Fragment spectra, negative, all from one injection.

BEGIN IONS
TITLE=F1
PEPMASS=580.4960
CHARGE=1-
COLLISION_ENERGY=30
504.479 999 C33H62NO2- loss of C2H4O3
310.311 643 C20H40NO-
534.489 474 C34H64NO3- loss of CH2O2
205.160 291 C14H21O-
336.327 222 C22H42NO-
223.170 132 C14H23O2-
283.265 110 C18H35O2-
284.267 96
352.323 93 C22H42NO2-
210.186 92 C13H24NO-
END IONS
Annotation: Ion formula probably C35H66NO5-. Likely class: Fatty Acyls. Confidence 0.85. Retention 11.1 min.

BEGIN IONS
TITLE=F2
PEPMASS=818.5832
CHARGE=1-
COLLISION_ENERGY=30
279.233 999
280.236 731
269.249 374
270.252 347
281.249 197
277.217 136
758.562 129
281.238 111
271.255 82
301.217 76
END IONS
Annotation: Ion formula probably C44H83NO10P-. Retention 11.6 min.

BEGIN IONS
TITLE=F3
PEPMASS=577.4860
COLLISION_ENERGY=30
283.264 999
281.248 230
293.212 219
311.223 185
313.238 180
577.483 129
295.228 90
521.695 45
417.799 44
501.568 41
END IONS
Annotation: Candidate ion formulas, none certain: C36H65O5- (score 0.50, explains 63%). If C36H65O5-: peaks explained: 313.238 C18H33O4-, 311.223 C18H31O4-, 295.228 C18H31O3-, 293.212 C18H29O3-, 283.264 C18H35O2-, 281.248 C18H33O2-. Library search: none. Retention 11.2 min.

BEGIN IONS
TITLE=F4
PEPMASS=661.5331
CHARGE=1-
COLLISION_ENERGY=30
661.528 999 precursor
140.012 387 C2H7NO4P-
78.959 76 O3P-
407.703 14
140.898 13
592.360 12
239.131 12
407.740 12
291.894 11
396.814 11
END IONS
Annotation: A weak lead: PE-Cer 34:0;O2, C36H75N2O6P, [M-H]-. A better scan would help confirm this. Confidence 0.69. Retention 11.0 min.

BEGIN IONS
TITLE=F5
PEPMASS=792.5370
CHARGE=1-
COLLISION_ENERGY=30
279.233 999 C18H31O2-
732.574 484
255.233 232 C16H31O2-
168.043 210
742.539 49
462.300 49
724.529 41
78.959 40
480.309 31
731.570 26
END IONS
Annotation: A weak lead: PC 34:2, C42H80NO8P, [M+Cl]-. Confidence 0.51. The spectrum may be mixed. Retention 11.3 min.

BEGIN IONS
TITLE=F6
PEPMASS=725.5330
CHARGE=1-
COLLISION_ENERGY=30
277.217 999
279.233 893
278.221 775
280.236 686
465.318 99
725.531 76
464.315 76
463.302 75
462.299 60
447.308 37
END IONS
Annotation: Probably PE O-36:4, C41H76NO7P, as [M-H]-. What was isolated is the M+1 isotope of that ion. Confidence 0.77. Retention 11.5 min.

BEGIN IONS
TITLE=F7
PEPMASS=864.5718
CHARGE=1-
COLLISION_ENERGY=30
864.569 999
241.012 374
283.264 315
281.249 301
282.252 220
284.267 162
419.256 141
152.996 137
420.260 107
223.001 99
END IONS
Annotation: [M-H]- of PI 36:1, C45H85O13P. What was isolated is the M+1 isotope of that ion. Confidence 0.92. Retention 11.2 min.

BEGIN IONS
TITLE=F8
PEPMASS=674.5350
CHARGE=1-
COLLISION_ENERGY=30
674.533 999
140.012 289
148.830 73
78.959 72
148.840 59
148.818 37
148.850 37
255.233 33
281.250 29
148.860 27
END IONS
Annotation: A weak lead: PE-Cer 35:1;O2, C37H75N2O6P, [M-H]-. What was isolated is the M+1 isotope of that ion. Confidence 0.67. Retention 11.1 min.

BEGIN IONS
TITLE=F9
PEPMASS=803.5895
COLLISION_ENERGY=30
279.233 999 C18H31O2-
280.236 699
255.233 528 C16H31O2-
743.572 344 C41H80N2O7P- loss of C2H4O2
256.236 322
168.043 188 C4H11NO4P-
481.312 44
480.309 38
224.069 28
END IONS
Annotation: Ion formula probably C43H84N2O9P-. Confidence 0.61. The spectrum may be mixed. Retention 11.6 min.

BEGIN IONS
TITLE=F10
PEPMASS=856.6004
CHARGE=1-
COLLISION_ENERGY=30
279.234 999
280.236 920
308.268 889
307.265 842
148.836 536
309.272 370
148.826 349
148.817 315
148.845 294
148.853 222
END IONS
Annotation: Ion formula C47H85NO10P-; adduct and structure open. What was isolated is the M+2 isotope of that ion. Retention 11.4 min.

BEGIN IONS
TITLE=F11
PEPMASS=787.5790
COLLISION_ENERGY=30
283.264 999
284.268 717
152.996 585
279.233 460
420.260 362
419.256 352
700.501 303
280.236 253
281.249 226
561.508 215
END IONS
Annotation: No confident formula. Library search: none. The spectrum may be mixed. Retention 11.0 min.

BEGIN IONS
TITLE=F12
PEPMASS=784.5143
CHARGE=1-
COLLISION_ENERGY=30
281.249 999 C18H33O2-
255.233 382 C16H31O2-
716.524 101
452.278 51
769.539 33
279.233 22
140.012 21
END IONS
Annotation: Probably PE 34:1, C39H76NO8P, as [M-H+HCOONa]-. This ion alone may not settle the call. Confidence 0.89. Retention 11.4 min.

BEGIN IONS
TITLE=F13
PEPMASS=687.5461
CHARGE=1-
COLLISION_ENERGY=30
687.545 999 precursor
140.012 365 C2H7NO4P-
78.959 45 O3P-
365.220 10
END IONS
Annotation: C38H76N2O6P-; most likely C38H77N2O6P as [M-H]-. No structure assigned. Confidence 0.84. Retention 11.6 min.

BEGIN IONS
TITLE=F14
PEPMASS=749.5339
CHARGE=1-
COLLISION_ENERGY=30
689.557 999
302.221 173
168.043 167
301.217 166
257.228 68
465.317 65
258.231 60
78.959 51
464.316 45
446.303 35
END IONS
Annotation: Ion formula probably C43H75NO7P-. What was isolated is the M+1 isotope of that ion. Retention 11.4 min.

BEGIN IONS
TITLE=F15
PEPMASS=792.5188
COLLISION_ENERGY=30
732.574 999
277.217 743 C18H29O2-
279.233 469 C18H31O2-
168.043 391
724.528 88
255.233 73 C16H31O2-
78.959 64 O3P-
464.314 60
731.571 48
169.046 42
END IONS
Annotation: Ion formula C42H76NNaO9P-; adduct and structure open. This ion alone may not settle the call. Confidence 0.94. The spectrum may be mixed. Retention 11.5 min.

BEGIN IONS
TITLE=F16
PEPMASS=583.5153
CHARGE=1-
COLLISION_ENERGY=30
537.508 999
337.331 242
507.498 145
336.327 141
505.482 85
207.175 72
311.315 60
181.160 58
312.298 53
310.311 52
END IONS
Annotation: Ion formula C35H68NO5-; adduct and structure open. What was isolated is the M+1 isotope of that ion. Retention 11.5 min.

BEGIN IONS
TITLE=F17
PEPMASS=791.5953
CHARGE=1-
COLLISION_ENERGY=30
731.571 999 C40H80N2O7P- loss of C2H4O2
168.043 450 C4H11NO4P-
78.959 84 O3P-
281.248 69 C18H33O2-
241.217 69 C15H29O2-
282.252 52
122.985 35
242.221 33
END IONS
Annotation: A weak lead: SM 36:1;O3, C41H83N2O7P, [M+HCOO]-. Confidence 0.66. Retention 11.4 min.

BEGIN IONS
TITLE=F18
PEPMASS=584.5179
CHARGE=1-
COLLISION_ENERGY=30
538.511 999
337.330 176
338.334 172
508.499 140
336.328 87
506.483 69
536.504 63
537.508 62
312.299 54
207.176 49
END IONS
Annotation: Ion formula probably C35H68NO5-. What was isolated is the M+2 isotope of that ion. Retention 11.5 min.

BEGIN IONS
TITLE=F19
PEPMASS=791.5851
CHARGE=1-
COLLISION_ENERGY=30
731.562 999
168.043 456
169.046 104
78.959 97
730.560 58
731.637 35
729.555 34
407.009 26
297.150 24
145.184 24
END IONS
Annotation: A weak lead: SM 36:2;O3, C41H81N2O7P, [M+HCOO]-. What was isolated is the M+2 isotope of that ion. Confidence 0.64. Retention 11.1 min.

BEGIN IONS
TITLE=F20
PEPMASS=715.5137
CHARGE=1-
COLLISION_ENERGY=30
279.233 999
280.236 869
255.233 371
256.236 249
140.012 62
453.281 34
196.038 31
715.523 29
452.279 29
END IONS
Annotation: Tentatively CCCCCC=CCC=CCCCCCCCC(=O)OC(COC(=O)CCCCCCCCCCCCCCCC)COP(=O)(O)OCC or a related isomer (C40H75O8P, [M-H]-). What was isolated is the M+2 isotope of that ion. Confidence 0.52. Retention 11.4 min.

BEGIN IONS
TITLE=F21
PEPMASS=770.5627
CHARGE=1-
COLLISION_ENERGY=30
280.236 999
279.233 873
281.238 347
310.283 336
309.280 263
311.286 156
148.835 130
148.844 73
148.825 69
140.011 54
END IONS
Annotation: Ion formula probably C43H79NO8P-. What was isolated is the M+2 isotope of that ion. Retention 11.6 min.

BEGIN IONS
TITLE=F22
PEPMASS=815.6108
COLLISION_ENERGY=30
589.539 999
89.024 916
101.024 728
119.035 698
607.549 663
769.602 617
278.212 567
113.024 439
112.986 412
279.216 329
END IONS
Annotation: Ion formula probably C45H84NO11-. What was isolated is the M+1 isotope of that ion. Confidence 0.82. Retention 11.7 min.

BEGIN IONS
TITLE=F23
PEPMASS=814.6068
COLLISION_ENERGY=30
588.537 999 C38H70NO3-
89.024 900 C3H5O3-
278.213 760 C17H28NO2-
768.598 651 C44H82NO9- loss of CH2O2
119.035 621 C4H7O4-
606.547 571 C38H72NO4-
101.024 492 C4H5O3-
209.191 351 C14H25O-
279.233 314 C18H31O2-
113.024 310 C5H5O3-
END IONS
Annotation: C45H84NO11-; most likely C44H83NO9 as [M+HCOO]-. No structure assigned. Confidence 0.83. Retention 11.6 min.

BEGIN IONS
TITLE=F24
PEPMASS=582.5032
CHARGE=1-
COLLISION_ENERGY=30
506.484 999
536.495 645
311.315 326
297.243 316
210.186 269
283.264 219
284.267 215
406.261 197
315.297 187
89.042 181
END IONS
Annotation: Ion formula probably C35H66NO5-. What was isolated is the M+2 isotope of that ion. Retention 11.2 min.

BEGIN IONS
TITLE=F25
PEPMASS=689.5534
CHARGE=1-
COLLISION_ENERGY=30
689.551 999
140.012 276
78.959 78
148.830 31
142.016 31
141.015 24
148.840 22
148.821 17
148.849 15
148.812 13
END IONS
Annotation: Probably PE-Cer 36:1;O2, C38H77N2O6P, as [M-H]-. What was isolated is the M+2 isotope of that ion. Confidence 0.73. Retention 11.5 min.

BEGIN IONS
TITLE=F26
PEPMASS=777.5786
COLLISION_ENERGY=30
253.217 999 C16H29O2-
717.558 929 C39H78N2O7P- loss of C2H4O2
254.221 722
255.233 516 C16H31O2-
168.043 471 C4H11NO4P-
281.249 337 C18H33O2-
227.202 336 C14H27O2-
282.252 291
256.236 290
228.205 172
END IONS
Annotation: A weak lead: SM 35:1;O3, C40H81N2O7P, [M+HCOO]-. Confidence 0.58. The spectrum may be mixed. Retention 11.0 min.

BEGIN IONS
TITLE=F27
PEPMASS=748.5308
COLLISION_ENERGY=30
688.548 999
301.217 521 C20H29O2-
257.228 183 C19H29-
464.314 177 C23H47NO6P-
168.043 161 C4H11NO4P-
446.304 62 C23H45NO5P-
687.545 51
203.181 44 C15H23-
78.959 38
140.012 27
END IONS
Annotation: Ion formula probably C43H75NO7P-. Likely class: Glycerophospholipids. Confidence 0.88. The spectrum may be mixed. Retention 11.4 min.

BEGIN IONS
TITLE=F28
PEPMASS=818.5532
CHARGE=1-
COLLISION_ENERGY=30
279.233 999 C18H31O2-
281.249 879 C18H33O2-
768.555 110
504.310 39
168.043 30
506.325 29
224.069 22
END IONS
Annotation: Ion formula probably C44H82ClNO8P-. Confidence 0.66. Retention 11.3 min.

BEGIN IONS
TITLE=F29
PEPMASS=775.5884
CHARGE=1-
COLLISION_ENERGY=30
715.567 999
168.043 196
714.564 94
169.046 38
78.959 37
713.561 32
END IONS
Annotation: A weak lead: SM 36:2;O2, C41H81N2O6P, [M+HCOO]-. What was isolated is the M+2 isotope of that ion. Confidence 0.85. Retention 11.6 min.

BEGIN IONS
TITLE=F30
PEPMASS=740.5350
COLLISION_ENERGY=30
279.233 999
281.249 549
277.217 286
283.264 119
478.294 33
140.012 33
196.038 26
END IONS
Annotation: Candidate ion formulas, none certain: C41H74NO10- (score 0.27, explains 100%). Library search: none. Retention 11.6 min.

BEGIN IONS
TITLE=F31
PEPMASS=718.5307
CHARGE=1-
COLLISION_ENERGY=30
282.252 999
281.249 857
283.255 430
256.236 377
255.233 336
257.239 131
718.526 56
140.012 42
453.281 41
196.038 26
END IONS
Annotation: Ion formula C39H75NO8P-; adduct and structure open. Likely class: Glycerophospholipids. What was isolated is the M+2 isotope of that ion. Confidence 0.91. Retention 11.4 min.

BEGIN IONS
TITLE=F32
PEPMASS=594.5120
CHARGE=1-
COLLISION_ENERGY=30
518.494 999 C34H64NO2- loss of C2H4O3
548.505 476 C35H66NO3- loss of CH2O2
310.311 372 C20H40NO-
324.327 262 C21H42NO-
336.326 124 C22H42NO-
406.472 105
219.175 104 C15H23O-
414.704 98
237.185 96 C15H25O2-
493.597 80
END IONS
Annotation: Ion formula probably C36H68NO5-. Confidence 0.80. Retention 11.5 min.

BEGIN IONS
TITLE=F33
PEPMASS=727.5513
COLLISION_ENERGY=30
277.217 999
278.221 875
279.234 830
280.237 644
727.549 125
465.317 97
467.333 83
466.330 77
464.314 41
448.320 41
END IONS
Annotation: A weak lead: PE O-36:3, C41H78NO7P, [M-H]-. What was isolated is the M+1 isotope of that ion. Confidence 0.65. Retention 11.6 min.

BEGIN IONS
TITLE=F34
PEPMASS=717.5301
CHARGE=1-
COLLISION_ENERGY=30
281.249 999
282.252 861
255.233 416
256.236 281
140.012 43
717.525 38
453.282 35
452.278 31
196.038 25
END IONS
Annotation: A weak lead: PE 34:1, C39H76NO8P, [M-H]-. What was isolated is the M+1 isotope of that ion. Confidence 0.66. Retention 11.4 min.

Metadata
Species: Helicoverpa armigera
Instrument: Thermo Fusion Tribrid Orbitrap
Medium: artificial diet
Method: negative mode
Treatment: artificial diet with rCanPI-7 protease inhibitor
Time: early response (0.5-6 h)
Material: whole larvae
Sample metadata: sample source: Early
Data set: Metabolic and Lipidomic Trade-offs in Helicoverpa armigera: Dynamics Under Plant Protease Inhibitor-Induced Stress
